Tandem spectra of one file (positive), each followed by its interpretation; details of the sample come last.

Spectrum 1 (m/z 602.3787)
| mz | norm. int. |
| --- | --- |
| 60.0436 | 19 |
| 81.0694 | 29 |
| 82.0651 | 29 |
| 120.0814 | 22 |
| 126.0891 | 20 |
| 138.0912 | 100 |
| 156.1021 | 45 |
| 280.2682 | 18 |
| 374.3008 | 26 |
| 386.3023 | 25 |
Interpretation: Small ions: 156.1021 C8H14NO2+, 120.0814 C8H10N+, 82.0651 C5H8N+, 81.0694 C6H9+, 60.0436 C2H6NO+. Ranked ion formulas (unconfirmed): C33H52N3O7+ 0.21; C29H58NNaO8P+ 0.21. It comes off at 9.9 min.

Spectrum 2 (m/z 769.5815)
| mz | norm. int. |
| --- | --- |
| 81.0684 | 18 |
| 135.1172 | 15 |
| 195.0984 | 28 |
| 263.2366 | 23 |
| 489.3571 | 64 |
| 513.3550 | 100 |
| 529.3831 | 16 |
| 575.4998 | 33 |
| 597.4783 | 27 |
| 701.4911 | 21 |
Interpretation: Small ions: 135.1172 C10H15+. It comes off at 12.2 min.

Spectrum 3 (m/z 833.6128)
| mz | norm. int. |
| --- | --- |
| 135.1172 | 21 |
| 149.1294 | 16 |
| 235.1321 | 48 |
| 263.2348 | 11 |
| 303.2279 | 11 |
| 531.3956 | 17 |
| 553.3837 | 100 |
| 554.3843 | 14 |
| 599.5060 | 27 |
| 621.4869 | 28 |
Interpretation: Small ions: 135.1172 C10H15+. It comes off at 12.1 min.

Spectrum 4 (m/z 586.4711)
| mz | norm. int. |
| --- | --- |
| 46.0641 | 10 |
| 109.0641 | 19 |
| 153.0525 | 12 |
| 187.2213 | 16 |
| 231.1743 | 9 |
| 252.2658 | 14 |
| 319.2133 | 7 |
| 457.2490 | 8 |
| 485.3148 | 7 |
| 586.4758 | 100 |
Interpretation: Small ions: 46.0641 C2H8N+. It comes off at 10.2 min.

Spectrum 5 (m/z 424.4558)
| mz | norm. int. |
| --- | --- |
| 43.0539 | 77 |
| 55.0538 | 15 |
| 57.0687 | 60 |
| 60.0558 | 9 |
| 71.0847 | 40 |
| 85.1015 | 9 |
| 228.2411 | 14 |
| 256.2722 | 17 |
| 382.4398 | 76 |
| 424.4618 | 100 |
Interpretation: Small ions: 85.1015 C6H13+, 71.0847 C5H11+, 57.0687 C4H9+, 55.0538 C4H7+, 43.0539 C3H7+. It comes off at 10.3 min.

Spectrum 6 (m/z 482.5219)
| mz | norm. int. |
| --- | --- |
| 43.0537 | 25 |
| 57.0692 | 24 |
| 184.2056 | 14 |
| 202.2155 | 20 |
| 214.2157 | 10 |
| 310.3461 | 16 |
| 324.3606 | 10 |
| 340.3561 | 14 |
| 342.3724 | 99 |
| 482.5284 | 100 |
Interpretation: Small ions: 57.0692 C4H9+, 43.0537 C3H7+. It comes off at 10.5 min.

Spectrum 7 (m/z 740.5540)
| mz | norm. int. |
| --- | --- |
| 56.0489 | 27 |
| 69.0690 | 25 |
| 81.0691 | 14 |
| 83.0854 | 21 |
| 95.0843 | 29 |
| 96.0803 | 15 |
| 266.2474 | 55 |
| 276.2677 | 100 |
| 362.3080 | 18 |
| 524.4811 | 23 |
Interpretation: Small ions: 96.0803 C6H10N+, 83.0854 C6H11+, 81.0691 C6H9+, 69.0690 C5H9+, 56.0489 C3H6N+. Ranked ion formulas (unconfirmed): C42H79NO7P+ 0.41; C40H80NNaO7P+ 0.08. It comes off at 9.9 min.

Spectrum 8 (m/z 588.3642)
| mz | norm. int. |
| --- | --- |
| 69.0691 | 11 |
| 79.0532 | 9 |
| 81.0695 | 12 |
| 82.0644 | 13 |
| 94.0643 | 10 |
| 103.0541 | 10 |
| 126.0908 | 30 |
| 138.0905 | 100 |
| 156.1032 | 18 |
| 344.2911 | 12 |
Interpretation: Small ions: 103.0541 C8H7+, 94.0643 C6H8N+, 82.0644 C5H8N+, 81.0695 C6H9+, 69.0691 C5H9+. Ranked ion formulas (unconfirmed): C30H55NO8P+ 0.27. It comes off at 9.7 min.

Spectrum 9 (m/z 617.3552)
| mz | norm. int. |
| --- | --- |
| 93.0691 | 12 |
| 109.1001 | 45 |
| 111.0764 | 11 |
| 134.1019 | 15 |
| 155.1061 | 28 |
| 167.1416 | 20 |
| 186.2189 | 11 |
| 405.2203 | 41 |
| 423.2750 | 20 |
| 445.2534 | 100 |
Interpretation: Small ions: 93.0691 C7H9+. It comes off at 12.4 min.

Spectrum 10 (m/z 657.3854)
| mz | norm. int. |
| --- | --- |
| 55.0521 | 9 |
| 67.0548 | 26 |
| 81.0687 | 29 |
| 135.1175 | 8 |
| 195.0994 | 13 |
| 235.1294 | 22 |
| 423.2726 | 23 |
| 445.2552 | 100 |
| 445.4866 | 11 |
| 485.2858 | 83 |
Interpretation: Small ions: 135.1175 C10H15+, 67.0548 C5H7+. It comes off at 12.2 min.

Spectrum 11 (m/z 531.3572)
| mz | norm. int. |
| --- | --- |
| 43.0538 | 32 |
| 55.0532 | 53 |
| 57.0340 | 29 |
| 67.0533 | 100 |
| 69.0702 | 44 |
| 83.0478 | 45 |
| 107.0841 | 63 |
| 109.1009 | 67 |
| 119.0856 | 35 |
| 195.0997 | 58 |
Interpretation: Small ions: 119.0856 C9H11+, 109.1009 C8H13+, 69.0702 C5H9+, 57.0340 C3H5O+, 55.0532 C4H7+, 43.0538 C3H7+. It comes off at 11.0 min.

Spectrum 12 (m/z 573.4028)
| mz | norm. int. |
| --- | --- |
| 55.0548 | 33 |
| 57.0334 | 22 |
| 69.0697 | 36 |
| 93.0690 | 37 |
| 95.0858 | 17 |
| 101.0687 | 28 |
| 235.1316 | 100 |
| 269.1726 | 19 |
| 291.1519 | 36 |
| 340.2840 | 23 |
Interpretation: Small ions: 95.0858 C7H11+, 93.0690 C7H9+, 69.0697 C5H9+, 57.0334 C3H5O+, 55.0548 C4H7+. It comes off at 11.1 min.

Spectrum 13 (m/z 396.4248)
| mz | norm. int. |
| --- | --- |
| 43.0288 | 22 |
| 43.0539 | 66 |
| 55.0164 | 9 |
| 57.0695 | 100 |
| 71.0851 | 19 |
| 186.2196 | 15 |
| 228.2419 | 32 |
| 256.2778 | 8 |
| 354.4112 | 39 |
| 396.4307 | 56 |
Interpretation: Small ions: 71.0851 C5H11+, 57.0695 C4H9+, 43.0539 C3H7+. It comes off at 9.8 min.

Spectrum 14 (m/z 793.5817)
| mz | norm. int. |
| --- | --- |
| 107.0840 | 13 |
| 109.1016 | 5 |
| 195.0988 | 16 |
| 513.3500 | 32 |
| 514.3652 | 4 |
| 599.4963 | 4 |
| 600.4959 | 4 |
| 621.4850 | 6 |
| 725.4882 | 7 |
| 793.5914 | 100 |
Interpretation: Small ions: 109.1016 C8H13+. It comes off at 12.1 min.

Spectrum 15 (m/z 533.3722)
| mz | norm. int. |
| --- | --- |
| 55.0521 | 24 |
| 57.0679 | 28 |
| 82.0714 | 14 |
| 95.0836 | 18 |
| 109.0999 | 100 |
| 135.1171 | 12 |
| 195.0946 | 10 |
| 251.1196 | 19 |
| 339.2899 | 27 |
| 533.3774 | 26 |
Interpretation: Ion formula probably C34H49N2O3+. Estimated probability 0.50. It comes off at 11.2 min.
Peaks: 109.0999 = C8H13+; 135.1171 = C10H15+; 339.2899 = C21H39O3+; 533.3774 = C34H49N2O3+ (precursor)

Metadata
Organism: Penicillium atrosanguineum
Instrument: 6545 Q-TOF LC/MS
Preparation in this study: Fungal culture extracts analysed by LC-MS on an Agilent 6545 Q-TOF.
Study design: Penicillium atrosanguineum was grown on various growth media and carbon sources to find what triggers production of the radical phoenicin. Extracts were analysed by LC-MS and molecular networking.
Study: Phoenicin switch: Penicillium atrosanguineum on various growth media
